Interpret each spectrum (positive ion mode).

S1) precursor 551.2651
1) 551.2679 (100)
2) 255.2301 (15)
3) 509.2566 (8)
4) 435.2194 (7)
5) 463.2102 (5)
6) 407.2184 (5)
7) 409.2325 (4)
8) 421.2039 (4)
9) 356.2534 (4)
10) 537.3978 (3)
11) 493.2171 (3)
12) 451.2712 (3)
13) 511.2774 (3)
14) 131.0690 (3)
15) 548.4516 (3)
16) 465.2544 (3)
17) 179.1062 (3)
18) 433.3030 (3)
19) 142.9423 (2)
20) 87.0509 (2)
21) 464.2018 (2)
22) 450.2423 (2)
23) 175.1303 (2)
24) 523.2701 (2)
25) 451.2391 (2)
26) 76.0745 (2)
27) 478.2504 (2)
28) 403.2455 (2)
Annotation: Mass differences fit CO to 523.2701. Small ions: 76.0745 C3H10NO+. No formula scored well. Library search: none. Retention 7.0 min.

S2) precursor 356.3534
1) 338.3426 (100) C22H44NO+
2) 331.3103 (38)
3) 339.3507 (31)
4) 356.3495 (19) C22H46NO2+ (precursor)
5) 332.2983 (15)
6) 109.1036 (12)
7) 114.0794 (10)
8) 314.2891 (9)
9) 79.0204 (9)
10) 145.1013 (8)
11) 156.1433 (8)
12) 209.1924 (8)
13) 321.3062 (8)
14) 169.1546 (7)
15) 303.3030 (7) C22H39+
16) 315.2902 (7)
17) 171.0803 (6)
18) 241.2007 (6)
19) 338.2910 (6)
20) 130.0638 (6)
21) 251.2328 (6)
22) 77.0033 (6)
23) 323.2555 (5)
24) 337.2856 (5)
25) 335.3116 (5)
Annotation: Best ion formula, uncertain: C22H46NO2+. (p = 0.84). Retention 7.1 min.
Candidates for C22H45NO2 [M+H]+, with the chance of each: N-butyl-12-hydroxyoctadecanamide, CCCCCCC(O)CCCCCCCCCCC(=O)NCCCC: 0.05 | 6-(hexadecylamino)hexanoic acid, CCCCCCCCCCCCCCCCNCCCCCC(=O)O: 0.04 | other: 0.91

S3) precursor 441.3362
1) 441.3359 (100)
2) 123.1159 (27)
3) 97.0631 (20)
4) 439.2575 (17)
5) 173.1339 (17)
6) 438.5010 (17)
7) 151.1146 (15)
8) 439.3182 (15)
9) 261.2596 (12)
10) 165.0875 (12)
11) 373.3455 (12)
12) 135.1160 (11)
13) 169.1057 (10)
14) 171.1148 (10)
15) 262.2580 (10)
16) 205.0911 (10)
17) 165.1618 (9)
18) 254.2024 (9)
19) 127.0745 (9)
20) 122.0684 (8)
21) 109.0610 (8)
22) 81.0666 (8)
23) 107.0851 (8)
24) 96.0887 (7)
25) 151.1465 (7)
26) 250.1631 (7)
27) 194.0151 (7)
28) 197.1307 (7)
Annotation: Composition C29H45O3+; not identified further. Retention 7.4 min.

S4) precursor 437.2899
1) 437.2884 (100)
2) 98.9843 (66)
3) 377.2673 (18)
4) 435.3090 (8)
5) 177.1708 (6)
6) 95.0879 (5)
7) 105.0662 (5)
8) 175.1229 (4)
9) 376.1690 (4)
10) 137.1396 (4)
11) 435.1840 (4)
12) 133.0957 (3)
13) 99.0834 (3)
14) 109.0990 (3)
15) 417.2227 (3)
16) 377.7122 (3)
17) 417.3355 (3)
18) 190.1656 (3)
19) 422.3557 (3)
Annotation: Best ion formula, uncertain: C25H41O6+. This scan alone may not settle the call. Retention 7.4 min.

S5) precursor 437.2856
1) 437.2878 (100) C23H42NaO6+ (precursor)
2) 98.9837 (44)
3) 377.2634 (17) C21H38NaO4+
4) 302.9909 (7)
5) 147.1152 (7)
6) 269.1772 (7)
7) 399.3375 (5)
8) 195.1442 (5)
9) 435.2900 (5)
10) 86.0683 (5)
11) 99.1141 (5)
12) 191.1911 (4)
13) 93.0697 (4) C7H9+
14) 95.0889 (4)
15) 267.1760 (4)
16) 138.9861 (4)
17) 237.0927 (4)
18) 179.1771 (3)
19) 378.2728 (3)
20) 92.8976 (3)
21) 301.2801 (3)
22) 435.3660 (3)
23) 435.2538 (2)
24) 198.0179 (2)
25) 245.2144 (2)
Annotation: C23H42NaO6+; most likely C23H42O6 as [M+Na]+. No structure assigned. This scan alone may not settle the call. (p = 0.84). Retention 7.5 min.
Candidates for C23H42O6 [M+Na]+, with the chance of each: CCCCCCCCCCCCCCC(OC(C)=O)C(COC(C)=O)OC(C)=O (in silico): 0.05 | methyl 9,10-diacetyloxyoctadecanoate, CCCCCCCCC(OC(C)=O)C(CCCCCCCC(=O)OC)OC(C)=O: 0.04 | other: 0.91

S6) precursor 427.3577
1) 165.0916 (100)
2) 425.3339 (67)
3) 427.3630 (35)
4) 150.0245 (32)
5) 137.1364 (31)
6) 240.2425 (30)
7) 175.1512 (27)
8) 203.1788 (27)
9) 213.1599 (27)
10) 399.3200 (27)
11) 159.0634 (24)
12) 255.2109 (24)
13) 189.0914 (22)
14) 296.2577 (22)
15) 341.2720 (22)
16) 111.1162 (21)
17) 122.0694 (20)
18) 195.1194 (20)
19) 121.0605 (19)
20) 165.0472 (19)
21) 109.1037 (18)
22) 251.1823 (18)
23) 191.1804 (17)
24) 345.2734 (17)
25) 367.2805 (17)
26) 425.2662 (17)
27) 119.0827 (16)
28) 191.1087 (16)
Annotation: Best ion formula, uncertain: C29H47O2+. Retention 7.5 min.

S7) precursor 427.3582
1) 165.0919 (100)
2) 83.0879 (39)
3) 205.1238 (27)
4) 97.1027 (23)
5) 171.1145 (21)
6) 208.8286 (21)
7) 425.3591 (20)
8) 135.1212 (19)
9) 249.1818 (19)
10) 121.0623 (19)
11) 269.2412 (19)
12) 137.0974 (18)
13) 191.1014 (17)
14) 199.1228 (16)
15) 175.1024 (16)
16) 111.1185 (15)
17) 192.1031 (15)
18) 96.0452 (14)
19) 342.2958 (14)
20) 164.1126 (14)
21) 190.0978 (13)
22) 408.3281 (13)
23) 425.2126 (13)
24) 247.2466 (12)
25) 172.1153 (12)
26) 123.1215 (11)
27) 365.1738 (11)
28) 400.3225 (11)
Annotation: Best ion formula, uncertain: C29H47O2+. Retention 7.5 min.

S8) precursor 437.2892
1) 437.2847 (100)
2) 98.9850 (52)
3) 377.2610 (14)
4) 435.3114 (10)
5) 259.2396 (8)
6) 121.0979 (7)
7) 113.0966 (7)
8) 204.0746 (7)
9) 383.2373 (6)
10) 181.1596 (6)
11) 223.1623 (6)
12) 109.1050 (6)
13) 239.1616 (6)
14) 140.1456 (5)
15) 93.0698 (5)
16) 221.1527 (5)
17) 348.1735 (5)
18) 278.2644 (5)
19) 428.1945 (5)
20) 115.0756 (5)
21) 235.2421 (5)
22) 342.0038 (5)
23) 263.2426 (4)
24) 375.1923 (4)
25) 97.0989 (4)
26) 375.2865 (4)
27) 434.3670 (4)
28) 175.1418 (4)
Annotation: Small ions: 115.0756 C6H11O2+, 113.0966 C7H13O+, 93.0698 C7H9+. No formula scored well. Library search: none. Retention 7.5 min.

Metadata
Organism: Homo sapiens
Instrument: maXis impact HD
Material: stool (fecal swab)
Method: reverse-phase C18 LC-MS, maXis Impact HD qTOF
Extract: 90% ethanol-water
Title: American Gut Phase 1 - Metabolomics
Repository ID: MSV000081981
